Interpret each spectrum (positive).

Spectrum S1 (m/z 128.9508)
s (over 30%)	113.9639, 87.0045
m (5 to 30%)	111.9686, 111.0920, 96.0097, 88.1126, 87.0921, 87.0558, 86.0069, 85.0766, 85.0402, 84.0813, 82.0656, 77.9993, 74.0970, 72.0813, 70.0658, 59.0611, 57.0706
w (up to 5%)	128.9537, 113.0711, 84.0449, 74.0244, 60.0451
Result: No confident formula. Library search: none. Elutes at 412 s.

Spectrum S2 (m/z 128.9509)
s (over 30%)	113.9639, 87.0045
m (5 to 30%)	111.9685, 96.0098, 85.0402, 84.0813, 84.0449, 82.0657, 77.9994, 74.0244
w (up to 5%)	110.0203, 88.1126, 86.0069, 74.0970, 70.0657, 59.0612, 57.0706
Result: No confident formula. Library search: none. Elutes at 353 s.

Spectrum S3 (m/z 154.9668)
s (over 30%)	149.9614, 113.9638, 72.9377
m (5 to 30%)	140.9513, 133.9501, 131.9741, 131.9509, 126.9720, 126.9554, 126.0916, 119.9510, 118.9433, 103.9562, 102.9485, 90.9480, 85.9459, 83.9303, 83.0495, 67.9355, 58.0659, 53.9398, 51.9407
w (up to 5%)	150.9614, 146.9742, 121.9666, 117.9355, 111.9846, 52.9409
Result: Reads as inorganic or metal-containing ion. Confidence 0.80. Elutes at 90 s.

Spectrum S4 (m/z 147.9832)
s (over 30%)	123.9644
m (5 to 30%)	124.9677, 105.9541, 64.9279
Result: Reads as inorganic or metal-containing ion. Confidence 0.80. Elutes at 400 s.

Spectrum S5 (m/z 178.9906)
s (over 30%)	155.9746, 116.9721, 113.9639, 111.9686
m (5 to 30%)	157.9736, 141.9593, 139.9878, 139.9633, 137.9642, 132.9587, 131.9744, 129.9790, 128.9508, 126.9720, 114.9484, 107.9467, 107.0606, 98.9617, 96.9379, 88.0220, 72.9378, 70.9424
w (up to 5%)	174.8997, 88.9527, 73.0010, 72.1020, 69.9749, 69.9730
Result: Reads as inorganic or metal-containing ion. Confidence 0.80. Elutes at 417 s.

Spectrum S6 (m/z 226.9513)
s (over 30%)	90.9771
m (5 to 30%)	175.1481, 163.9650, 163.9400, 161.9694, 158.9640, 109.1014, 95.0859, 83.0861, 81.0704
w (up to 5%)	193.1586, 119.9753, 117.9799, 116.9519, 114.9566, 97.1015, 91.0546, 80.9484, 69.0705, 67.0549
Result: No confident formula. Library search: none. Elutes at 328 s.

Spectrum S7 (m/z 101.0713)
s (over 30%)	60.0451 [C2H6NO+], 59.0611 [C2H7N2+]
m (5 to 30%)	101.0713 [C4H9N2O+ precursor], 88.0237, 79.0184, 74.0971, 61.0403, 56.9655
w (up to 5%)	72.0815, 60.0816
Result: Best ion formula, uncertain: C4H9N2O+. Confidence 0.88. Elutes at 265 s.

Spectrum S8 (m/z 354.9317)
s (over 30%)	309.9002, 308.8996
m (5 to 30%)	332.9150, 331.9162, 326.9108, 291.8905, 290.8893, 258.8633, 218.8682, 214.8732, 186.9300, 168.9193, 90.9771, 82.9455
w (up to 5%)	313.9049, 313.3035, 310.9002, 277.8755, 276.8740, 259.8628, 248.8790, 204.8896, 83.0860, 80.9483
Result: Reads as inorganic or metal-containing ion. Confidence 0.80. Elutes at 404 s.

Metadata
Organism: Homo sapiens
Mass spectrometer: Q Exactive
Material: blood plasma
Project: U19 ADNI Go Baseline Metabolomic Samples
Tags: plasma
Repository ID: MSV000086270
